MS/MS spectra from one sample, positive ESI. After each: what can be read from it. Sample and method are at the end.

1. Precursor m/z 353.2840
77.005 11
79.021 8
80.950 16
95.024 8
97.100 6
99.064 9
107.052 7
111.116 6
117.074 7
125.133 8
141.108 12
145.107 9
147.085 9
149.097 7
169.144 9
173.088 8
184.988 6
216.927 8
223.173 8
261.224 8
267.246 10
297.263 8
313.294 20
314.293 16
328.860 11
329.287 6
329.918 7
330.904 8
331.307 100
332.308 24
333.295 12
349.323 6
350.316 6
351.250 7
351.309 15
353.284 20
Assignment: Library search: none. Formula: undetermined. Small ions: 125.133 C9H17+, 111.116 C8H15+, 97.100 C7H13+. Observed at 303 s.

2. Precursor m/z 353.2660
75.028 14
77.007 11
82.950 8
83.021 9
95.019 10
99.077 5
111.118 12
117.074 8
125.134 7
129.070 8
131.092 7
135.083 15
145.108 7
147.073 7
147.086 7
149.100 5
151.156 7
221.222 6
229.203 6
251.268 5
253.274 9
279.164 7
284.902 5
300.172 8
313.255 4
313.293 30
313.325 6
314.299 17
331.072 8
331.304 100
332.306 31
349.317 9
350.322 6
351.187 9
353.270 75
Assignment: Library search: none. Formula: undetermined. Small ions: 129.070 C10H9+, 111.118 C8H15+. Observed at 312 s.

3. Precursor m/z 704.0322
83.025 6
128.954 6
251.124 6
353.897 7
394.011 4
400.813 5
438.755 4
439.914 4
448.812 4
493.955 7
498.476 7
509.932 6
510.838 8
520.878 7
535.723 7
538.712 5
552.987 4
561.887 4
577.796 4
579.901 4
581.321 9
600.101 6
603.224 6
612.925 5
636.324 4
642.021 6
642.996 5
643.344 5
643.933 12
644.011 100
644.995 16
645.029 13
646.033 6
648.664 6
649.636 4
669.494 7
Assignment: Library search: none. Formula: undetermined. Losses from the precursor: C2H4O2 to 644.011. Small ions: 83.025 C3H3N2O+. Observed at 236 s.

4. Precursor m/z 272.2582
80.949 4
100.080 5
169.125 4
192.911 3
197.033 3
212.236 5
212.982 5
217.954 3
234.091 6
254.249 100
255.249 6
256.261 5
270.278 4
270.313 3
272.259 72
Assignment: Composition C16H34NO2+; not identified further. This scan alone may not settle the call. Observed at 226 s.
Assigned peaks: m/z 272.259 precursor; m/z 254.249 C16H32NO+ loss of H2O; m/z 212.236 C14H30N+ loss of C2H4O2

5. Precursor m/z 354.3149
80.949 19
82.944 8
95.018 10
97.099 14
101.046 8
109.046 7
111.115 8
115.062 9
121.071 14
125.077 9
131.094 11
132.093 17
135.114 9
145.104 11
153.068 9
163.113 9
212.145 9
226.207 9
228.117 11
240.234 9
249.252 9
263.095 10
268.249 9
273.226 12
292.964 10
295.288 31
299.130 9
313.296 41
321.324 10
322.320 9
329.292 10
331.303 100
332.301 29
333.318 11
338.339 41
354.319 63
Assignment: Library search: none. Formula: undetermined. Small ions: 111.115 C8H15+, 97.099 C7H13+. Observed at 310 s.

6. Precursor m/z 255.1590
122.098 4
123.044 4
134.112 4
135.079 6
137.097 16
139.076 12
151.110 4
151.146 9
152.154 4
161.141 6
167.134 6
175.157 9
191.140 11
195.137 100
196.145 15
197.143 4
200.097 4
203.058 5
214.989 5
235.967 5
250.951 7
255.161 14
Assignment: Likely formula C14H22O4 ([M+H]+, ion C14H23O4+). Observed at 220 s.
Assigned peaks: m/z 195.137 C12H19O2+ loss of C2H4O2; m/z 191.140 C13H19O+ loss of CH2O2 + H2O; m/z 151.146 C11H19+; m/z 139.076 C8H11O2+; m/z 137.097 C9H13O+; m/z 135.079 C9H11O+

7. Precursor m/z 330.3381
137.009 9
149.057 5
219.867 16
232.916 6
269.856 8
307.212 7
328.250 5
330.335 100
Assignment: Ion formula probably C20H44NO2+. This scan alone may not settle the call. Observed at 266 s.

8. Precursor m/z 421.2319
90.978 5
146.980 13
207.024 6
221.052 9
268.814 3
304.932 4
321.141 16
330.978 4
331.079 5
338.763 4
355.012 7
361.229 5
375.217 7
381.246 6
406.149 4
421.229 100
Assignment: [M+Na]+ of C18H39O7P, probably Tri(butoxyethyl)phosphate, CCCCOCCOP(=O)(OCCOCCCC)OCCOCCCC. Observed at 276 s.

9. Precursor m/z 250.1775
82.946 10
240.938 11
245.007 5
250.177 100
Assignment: Ion formula probably C15H24NO2+. This scan alone may not settle the call. Observed at 215 s.

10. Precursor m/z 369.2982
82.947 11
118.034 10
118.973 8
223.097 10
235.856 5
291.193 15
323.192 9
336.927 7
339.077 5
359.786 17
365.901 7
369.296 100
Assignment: Composition C20H42NaO4+; not identified further. This ion alone may not settle the call. Observed at 320 s.

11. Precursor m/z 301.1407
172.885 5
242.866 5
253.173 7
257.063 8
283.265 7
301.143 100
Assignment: Ion formula probably C16H22NaO4+. This scan alone may not settle the call. Observed at 282 s.

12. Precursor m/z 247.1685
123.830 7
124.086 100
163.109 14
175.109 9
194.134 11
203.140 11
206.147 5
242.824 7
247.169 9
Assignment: The ion at 124.086 would be the monomer if this is a proton-bound dimer. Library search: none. Ranked ion formulas (unconfirmed): C16H23O2+, score 0.67. Observed at 274 s.

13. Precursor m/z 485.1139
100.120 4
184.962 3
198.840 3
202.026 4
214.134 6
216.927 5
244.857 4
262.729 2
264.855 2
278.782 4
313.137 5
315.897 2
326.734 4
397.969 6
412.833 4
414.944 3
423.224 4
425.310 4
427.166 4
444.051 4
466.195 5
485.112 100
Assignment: Ion formula probably C23H21F3N2NaO3S+. This ion alone may not settle the call. Observed at 305 s.

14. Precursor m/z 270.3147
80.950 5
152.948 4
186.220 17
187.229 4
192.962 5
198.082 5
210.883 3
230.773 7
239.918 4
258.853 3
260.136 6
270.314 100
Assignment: Ion formula probably C18H40N+. Observed at 246 s.

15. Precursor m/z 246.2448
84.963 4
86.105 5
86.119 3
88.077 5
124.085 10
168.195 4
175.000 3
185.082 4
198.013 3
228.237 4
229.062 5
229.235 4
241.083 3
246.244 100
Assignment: Composition C14H32NO2+; not identified further. This scan alone may not settle the call. Observed at 198 s.

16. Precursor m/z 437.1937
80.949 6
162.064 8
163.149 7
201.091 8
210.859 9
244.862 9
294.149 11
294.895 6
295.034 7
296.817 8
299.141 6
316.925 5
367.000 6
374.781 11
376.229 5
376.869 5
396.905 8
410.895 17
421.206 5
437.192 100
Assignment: Composition C24H30NaO6+; not identified further. This ion alone may not settle the call. Observed at 242 s.

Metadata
Acquired on: maXis
Run details: run type: blank
Data set: DrugMetabolism
